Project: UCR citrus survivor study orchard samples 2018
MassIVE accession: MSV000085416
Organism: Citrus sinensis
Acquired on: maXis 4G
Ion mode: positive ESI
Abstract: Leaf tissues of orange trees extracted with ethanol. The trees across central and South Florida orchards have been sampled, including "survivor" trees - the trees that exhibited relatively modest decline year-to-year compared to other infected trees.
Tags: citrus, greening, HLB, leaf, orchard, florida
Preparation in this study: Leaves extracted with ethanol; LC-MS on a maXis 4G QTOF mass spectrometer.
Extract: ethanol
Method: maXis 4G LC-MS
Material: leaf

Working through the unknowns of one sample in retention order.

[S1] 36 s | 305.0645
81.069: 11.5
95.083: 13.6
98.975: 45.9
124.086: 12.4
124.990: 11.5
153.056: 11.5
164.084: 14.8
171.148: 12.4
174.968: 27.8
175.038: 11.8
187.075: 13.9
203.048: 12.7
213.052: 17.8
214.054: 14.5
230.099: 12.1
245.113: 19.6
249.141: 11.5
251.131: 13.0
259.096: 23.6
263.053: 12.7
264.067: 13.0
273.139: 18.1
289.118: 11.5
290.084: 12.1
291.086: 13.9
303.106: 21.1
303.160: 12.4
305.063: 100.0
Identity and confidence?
Ion formula probably C13H14NaO7+. A better scan would help confirm this. Some main peaks are unassigned, so the spectrum may be mixed.

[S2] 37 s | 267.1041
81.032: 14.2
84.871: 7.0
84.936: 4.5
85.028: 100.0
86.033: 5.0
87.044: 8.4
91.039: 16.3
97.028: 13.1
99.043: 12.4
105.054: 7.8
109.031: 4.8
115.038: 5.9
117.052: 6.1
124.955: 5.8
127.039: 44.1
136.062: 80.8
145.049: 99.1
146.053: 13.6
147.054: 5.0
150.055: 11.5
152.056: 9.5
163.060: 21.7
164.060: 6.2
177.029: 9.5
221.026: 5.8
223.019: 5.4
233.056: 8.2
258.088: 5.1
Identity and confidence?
Low-mass fragments fit 127.039 C6H7O3+, 115.038 C5H7O3+, 105.054 C4H9O3+, 91.039 C3H7O3+, 87.044 C4H7O2+, 85.028 C4H5O2+. No confident formula. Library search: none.

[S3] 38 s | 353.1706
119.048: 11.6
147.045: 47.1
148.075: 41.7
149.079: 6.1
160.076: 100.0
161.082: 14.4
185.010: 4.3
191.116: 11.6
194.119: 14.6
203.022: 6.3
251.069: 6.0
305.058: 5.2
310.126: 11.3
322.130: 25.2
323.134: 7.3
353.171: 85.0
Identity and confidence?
Ion formula probably C17H25N2O6+. A better scan would help confirm this.
Peaks: 148.075 C9H10NO+ | 160.076 C10H10NO+ | 353.171 C17H25N2O6+ precursor
